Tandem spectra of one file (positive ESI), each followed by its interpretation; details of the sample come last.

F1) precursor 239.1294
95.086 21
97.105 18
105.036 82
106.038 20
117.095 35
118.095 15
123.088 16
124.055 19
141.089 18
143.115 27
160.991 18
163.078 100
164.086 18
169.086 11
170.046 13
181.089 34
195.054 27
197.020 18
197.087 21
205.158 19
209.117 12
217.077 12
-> Ion formula C13H19O4+; adduct and structure open. This scan alone may not settle the call. Some main peaks are unassigned, so the spectrum may be mixed. Elutes at 268 s.

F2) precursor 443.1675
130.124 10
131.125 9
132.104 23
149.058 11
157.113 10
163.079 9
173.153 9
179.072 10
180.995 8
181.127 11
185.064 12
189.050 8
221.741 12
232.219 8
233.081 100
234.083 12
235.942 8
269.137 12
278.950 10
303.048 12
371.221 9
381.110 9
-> Best ion formula, uncertain: C22H28NaO8+. This scan alone may not settle the call. Elutes at 269 s.

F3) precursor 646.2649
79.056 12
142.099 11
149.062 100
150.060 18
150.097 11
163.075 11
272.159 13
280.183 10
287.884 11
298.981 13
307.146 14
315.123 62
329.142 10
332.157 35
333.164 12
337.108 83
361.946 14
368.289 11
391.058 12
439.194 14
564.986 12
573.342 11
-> Best ion formula, uncertain: C36H40NO10+. Another ion of the same compound would help confirm this. Elutes at 275 s.

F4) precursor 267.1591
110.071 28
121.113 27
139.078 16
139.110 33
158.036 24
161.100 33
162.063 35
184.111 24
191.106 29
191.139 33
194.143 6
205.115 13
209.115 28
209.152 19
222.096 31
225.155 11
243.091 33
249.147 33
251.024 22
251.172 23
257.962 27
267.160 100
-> Best ion formula, uncertain: C15H23O4+. Some main peaks are unassigned, so the spectrum may be mixed. Elutes at 277 s.

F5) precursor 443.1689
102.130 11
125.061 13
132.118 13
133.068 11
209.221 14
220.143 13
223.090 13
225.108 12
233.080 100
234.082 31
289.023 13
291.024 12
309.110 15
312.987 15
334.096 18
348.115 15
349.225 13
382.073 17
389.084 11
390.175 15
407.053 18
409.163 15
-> Best ion formula, uncertain: C22H28NaO8+. Some main peaks are unassigned, so the spectrum may be mixed. Elutes at 286 s.

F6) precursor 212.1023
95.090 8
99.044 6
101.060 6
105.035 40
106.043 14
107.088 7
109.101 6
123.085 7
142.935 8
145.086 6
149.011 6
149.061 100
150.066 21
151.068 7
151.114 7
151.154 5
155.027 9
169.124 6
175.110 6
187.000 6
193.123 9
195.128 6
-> Small ions: 145.086 C7H13O3+, 101.060 C5H9O2+, 99.044 C5H7O2+. No formula scored well. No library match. Elutes at 287 s.

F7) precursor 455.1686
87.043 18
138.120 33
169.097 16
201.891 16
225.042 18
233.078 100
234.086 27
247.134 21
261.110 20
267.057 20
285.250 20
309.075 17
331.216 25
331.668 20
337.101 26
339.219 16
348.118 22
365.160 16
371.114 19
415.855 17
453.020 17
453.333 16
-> Best ion formula, uncertain: C23H28NaO8+. Elutes at 287 s.

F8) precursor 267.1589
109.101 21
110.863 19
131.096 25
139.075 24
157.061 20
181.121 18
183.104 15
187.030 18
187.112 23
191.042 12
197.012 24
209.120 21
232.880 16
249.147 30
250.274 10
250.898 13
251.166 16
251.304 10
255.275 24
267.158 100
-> Best ion formula, uncertain: C15H23O4+. Elutes at 287 s.

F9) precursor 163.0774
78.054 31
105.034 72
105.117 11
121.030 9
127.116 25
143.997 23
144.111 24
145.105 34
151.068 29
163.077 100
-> Losses from the precursor: C3H6 to 121.030. No formula scored well. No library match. Elutes at 291 s.

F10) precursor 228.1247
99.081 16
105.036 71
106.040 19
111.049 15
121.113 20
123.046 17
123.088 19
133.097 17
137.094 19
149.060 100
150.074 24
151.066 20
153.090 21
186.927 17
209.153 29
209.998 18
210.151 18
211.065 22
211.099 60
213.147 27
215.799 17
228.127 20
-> Best ion formula, uncertain: C11H18NO4+. This scan alone may not settle the call. Some main peaks are unassigned, so the spectrum may be mixed. Elutes at 292 s.

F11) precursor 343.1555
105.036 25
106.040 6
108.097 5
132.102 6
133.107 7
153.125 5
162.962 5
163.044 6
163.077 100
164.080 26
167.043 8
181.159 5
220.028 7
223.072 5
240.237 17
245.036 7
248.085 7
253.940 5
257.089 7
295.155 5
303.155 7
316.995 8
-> Best ion formula, uncertain: C20H23O5+. Some main peaks are unassigned, so the spectrum may be mixed. Elutes at 293 s.

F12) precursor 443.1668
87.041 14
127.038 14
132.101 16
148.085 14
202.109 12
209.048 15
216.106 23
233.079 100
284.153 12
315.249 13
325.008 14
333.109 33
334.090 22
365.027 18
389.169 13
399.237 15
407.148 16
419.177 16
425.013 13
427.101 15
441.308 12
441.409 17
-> Best ion formula, uncertain: C22H28NaO8+. This scan alone may not settle the call. Some main peaks are unassigned, so the spectrum may be mixed. Elutes at 299 s.

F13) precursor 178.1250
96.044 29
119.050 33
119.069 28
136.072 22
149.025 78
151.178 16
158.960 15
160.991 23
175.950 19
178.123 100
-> Losses from the precursor: C3H9N to 119.050. No formula scored well. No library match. Elutes at 299 s.

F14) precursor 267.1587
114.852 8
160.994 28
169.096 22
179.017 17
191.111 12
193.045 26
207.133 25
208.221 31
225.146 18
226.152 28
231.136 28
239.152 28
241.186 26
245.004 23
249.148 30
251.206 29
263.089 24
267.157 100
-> Best ion formula, uncertain: C15H23O4+. Some main peaks are unassigned, so the spectrum may be mixed. Elutes at 301 s.

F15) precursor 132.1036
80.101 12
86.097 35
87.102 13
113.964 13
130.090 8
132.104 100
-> Losses from the precursor: CH2O2 to 86.097. Small ions: 86.097 C5H12N+. No formula scored well. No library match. Elutes at 302 s.

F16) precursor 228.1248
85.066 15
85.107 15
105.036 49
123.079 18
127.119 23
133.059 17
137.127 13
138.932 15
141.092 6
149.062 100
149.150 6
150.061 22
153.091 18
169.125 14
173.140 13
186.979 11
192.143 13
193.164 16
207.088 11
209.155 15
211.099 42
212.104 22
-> Best ion formula, uncertain: C11H18NO4+. This scan alone may not settle the call. Some main peaks are unassigned, so the spectrum may be mixed. Elutes at 304 s.

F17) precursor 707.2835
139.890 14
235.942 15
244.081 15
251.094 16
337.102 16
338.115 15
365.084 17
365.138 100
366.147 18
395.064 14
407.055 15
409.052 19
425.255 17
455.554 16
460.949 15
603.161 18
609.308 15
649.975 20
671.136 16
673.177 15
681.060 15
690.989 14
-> Best ion formula, uncertain: C40H44NaO10+. Elutes at 306 s.

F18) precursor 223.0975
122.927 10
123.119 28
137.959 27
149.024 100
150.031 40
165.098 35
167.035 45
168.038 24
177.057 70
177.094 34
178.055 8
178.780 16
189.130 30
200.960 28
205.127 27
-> Best ion formula, uncertain: C12H15O4+. Elutes at 308 s.

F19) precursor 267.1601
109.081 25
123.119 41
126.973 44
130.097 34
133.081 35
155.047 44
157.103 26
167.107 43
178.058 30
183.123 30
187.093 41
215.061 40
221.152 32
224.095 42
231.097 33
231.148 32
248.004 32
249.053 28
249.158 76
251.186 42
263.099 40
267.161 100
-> Losses from the precursor: CH2O2 to 221.152. Small ions: 167.107 C10H15O2+, 130.097 C5H12N3O+. No formula scored well. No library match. Elutes at 309 s.

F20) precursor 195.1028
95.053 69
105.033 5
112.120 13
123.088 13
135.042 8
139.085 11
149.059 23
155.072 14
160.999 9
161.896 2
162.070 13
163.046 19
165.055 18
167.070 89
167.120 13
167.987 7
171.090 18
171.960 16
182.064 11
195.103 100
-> Losses from the precursor: C2H4 to 167.070, C2H6O to 149.059. Small ions: 167.070 C9H11O3+. No formula scored well. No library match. Elutes at 311 s.

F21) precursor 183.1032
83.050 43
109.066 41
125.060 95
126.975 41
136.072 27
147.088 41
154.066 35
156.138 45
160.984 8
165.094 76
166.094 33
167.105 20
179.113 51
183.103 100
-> Small ions: 125.060 C7H9O2+. No formula scored well. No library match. Elutes at 317 s.

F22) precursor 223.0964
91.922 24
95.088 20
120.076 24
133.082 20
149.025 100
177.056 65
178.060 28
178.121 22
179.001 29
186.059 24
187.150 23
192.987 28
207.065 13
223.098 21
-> Likely formula C12H14O4 ([M+H]+, ion C12H15O4+). Some main peaks are unassigned, so the spectrum may be mixed. Elutes at 317 s.

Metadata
Organism or sample type: Homo sapiens
MS platform: maXis
Study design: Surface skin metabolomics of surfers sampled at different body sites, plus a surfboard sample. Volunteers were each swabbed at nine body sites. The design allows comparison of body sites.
Preparation in this study: Swab samples analyzed by LC-MS on a C18 column in positive mode, maXis instrument.
Material: surfboard swab
Method: C18 column, positive mode, maXis
Dataset: Surferbiome London
